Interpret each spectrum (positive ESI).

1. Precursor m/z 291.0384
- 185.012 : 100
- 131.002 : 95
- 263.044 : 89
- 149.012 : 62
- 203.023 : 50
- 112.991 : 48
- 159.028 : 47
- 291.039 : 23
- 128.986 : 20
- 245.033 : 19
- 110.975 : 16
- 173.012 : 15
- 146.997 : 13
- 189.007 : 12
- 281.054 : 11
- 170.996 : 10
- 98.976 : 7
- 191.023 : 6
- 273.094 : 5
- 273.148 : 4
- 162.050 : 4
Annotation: Likely metal adduct ion. Estimated probability 0.72. Retention 1.1 min.

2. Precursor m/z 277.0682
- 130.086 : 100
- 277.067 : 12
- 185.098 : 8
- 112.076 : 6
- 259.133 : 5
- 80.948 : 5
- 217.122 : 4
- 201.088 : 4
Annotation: Ion formula probably C9H18KO7+. Another ion of the same compound would help confirm this. Some main peaks are unassigned, so the spectrum may be mixed. Retention 1.2 min.

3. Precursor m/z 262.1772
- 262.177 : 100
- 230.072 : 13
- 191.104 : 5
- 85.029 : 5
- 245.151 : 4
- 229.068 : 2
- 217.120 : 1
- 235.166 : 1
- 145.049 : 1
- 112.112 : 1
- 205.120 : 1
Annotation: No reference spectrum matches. No formula scored well. Neutral losses: NH3 to 245.151. By mass alone: 112.112 C7H14N+, 85.029 C4H5O2+. Retention 1.1 min.

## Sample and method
Source given for the study: environmental samples
Mass spectrometer: Q Exactive
Preparation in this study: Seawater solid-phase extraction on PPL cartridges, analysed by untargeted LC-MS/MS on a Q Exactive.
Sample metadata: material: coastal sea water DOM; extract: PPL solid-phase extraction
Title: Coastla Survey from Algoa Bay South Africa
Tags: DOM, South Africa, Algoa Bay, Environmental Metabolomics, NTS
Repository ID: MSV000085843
